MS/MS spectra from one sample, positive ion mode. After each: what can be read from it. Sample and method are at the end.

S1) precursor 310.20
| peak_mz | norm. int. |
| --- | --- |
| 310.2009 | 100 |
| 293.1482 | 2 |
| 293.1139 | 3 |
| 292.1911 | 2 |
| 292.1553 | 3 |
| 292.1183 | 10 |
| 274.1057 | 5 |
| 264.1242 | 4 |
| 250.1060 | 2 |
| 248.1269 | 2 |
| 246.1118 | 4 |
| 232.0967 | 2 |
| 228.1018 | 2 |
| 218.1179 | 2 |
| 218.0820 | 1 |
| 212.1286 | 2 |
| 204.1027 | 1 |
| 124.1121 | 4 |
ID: Low-mass fragments fit 124.1121 C8H14N+. No confident formula. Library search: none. Elutes at 180 s.

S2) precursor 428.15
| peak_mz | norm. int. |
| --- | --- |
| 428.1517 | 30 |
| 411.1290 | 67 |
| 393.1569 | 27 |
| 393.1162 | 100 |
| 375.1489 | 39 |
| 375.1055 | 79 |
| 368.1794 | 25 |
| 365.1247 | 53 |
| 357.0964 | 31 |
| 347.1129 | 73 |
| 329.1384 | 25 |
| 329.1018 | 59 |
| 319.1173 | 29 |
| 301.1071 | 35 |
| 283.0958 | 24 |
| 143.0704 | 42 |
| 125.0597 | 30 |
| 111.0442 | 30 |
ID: Low-mass fragments fit 143.0704 C7H11O3+, 125.0597 C7H9O2+, 111.0442 C6H7O2+. No confident formula. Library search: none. Elutes at 180 s.

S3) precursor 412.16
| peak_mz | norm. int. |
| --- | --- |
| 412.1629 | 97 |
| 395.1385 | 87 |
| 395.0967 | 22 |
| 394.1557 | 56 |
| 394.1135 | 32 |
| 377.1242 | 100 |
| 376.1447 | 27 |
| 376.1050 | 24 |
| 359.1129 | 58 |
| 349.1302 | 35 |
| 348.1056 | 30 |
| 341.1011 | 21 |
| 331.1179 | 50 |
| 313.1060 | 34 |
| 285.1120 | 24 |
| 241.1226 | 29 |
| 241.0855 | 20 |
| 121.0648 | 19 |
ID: Low-mass fragments fit 121.0648 C8H9O+. No confident formula. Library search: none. Elutes at 180 s.

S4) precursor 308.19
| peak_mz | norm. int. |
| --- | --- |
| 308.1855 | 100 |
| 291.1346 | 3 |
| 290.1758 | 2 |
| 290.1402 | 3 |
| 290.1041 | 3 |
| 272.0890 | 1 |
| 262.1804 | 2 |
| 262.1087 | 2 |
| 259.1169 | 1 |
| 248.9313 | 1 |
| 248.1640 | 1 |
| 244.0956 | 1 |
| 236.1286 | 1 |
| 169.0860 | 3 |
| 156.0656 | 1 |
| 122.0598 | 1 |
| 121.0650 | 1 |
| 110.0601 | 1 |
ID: No confident formula. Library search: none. Elutes at 181 s.

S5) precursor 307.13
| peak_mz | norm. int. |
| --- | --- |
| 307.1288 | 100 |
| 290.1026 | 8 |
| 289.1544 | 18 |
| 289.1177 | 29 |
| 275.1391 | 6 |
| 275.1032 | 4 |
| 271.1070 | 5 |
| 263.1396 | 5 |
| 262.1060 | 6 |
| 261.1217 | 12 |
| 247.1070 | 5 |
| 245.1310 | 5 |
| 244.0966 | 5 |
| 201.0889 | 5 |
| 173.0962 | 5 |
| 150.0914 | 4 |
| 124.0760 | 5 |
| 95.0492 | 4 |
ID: Low-mass fragments fit 150.0914 C9H12NO+, 124.0760 C7H10NO+, 95.0492 C6H7O+. No confident formula. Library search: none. Elutes at 182 s.

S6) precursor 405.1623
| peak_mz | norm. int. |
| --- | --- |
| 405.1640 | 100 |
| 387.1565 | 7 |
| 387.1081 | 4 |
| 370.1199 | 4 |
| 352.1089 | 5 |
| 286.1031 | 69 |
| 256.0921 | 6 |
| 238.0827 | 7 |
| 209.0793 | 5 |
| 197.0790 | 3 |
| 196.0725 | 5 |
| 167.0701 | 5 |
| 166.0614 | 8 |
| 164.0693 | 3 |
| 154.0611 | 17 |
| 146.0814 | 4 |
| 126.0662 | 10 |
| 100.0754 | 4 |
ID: Low-mass fragments fit 154.0611 C6H8N3O2+, 146.0814 C6H12NO3+, 126.0662 C5H8N3O+, 100.0754 C5H10NO+. No confident formula. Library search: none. Elutes at 182 s.

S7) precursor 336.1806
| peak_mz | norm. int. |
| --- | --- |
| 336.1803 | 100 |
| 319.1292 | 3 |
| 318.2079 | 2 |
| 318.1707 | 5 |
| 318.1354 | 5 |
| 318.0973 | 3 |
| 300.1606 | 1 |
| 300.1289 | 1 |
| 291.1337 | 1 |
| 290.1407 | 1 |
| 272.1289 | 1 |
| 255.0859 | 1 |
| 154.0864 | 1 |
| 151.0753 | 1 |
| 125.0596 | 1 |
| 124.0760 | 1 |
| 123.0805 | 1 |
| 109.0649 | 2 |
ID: Low-mass fragments fit 154.0864 C8H12NO2+, 125.0596 C7H9O2+, 124.0760 C7H10NO+, 123.0805 C8H11O+, 109.0649 C7H9O+. No confident formula. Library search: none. Elutes at 183 s.

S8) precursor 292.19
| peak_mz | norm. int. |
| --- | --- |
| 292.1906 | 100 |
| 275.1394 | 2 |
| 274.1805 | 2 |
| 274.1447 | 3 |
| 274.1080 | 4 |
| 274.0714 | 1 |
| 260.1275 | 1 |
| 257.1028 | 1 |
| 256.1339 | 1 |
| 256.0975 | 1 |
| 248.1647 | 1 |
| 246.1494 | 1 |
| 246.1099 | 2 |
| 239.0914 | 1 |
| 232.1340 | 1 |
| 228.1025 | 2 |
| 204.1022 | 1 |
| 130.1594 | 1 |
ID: Low-mass fragments fit 130.1594 C8H20N+. No confident formula. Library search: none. Elutes at 183 s.

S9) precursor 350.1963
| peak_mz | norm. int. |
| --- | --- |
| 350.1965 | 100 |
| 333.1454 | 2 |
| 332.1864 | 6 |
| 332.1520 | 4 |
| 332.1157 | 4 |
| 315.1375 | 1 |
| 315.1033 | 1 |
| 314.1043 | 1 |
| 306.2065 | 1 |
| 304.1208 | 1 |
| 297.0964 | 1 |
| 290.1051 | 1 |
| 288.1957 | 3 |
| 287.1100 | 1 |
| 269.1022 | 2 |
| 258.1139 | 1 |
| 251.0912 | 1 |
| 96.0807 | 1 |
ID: Low-mass fragments fit 96.0807 C6H10N+. No confident formula. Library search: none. Elutes at 186 s.

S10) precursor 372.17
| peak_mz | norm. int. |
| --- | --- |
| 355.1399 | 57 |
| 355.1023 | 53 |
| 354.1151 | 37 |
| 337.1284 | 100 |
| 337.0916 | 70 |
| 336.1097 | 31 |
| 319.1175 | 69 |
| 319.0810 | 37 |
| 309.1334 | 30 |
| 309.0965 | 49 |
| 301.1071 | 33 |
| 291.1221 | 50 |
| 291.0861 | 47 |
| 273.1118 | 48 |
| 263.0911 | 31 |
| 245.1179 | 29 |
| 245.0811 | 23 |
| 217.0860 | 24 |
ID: Reads as metal adduct ion. Confidence 0.80. Elutes at 188 s.

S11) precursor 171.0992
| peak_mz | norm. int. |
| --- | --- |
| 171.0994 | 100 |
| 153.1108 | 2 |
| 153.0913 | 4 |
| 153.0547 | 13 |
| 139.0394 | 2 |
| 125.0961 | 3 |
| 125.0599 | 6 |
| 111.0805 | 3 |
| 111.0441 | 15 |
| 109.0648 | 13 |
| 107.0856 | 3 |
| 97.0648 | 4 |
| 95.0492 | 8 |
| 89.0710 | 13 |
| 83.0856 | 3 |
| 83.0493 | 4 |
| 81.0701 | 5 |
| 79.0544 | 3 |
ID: Low-mass fragments fit 125.0599 C7H9O2+, 111.0441 C6H7O2+, 97.0648 C6H9O+, 95.0492 C6H7O+. No confident formula. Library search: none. Elutes at 189 s.

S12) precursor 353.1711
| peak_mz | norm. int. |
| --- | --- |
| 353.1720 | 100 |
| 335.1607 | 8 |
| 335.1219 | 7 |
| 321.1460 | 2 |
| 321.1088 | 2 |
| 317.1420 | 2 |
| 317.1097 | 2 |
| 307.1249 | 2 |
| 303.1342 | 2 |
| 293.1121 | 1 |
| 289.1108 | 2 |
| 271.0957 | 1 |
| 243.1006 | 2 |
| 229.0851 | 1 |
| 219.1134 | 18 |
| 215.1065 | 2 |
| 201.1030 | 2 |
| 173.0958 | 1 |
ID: No confident formula. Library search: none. Elutes at 189 s.

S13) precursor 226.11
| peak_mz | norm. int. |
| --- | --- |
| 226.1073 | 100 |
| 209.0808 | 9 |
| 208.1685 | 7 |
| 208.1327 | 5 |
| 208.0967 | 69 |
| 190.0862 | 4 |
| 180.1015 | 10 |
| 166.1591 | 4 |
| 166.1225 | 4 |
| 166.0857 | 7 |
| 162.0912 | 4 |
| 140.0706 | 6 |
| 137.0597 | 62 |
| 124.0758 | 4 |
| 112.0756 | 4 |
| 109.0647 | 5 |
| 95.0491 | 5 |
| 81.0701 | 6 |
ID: Low-mass fragments fit 81.0701 C6H9+. No confident formula. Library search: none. Elutes at 190 s.

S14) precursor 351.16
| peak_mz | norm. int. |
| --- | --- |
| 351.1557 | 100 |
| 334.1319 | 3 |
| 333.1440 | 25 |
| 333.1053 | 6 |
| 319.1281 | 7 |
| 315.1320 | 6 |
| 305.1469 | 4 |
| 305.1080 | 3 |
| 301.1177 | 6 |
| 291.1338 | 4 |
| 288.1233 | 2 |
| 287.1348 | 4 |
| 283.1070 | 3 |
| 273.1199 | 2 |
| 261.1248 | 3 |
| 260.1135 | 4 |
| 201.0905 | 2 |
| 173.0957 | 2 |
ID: Probably not a sample metabolite as such: calcium adduct ion, CaC16H27N2O4+. Confidence 0.59. Elutes at 190 s.

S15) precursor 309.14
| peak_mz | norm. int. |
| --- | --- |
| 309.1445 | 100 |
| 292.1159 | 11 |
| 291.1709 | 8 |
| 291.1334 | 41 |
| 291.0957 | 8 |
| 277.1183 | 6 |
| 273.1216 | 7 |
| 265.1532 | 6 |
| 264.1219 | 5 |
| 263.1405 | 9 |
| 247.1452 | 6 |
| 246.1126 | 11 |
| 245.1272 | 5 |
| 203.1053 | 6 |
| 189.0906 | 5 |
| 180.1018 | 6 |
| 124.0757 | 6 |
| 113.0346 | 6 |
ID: Low-mass fragments fit 113.0346 C4H5N2O2+. No confident formula. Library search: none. Elutes at 191 s.

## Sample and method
Source given for the study: environmental samples
Acquired on: Q Exactive
This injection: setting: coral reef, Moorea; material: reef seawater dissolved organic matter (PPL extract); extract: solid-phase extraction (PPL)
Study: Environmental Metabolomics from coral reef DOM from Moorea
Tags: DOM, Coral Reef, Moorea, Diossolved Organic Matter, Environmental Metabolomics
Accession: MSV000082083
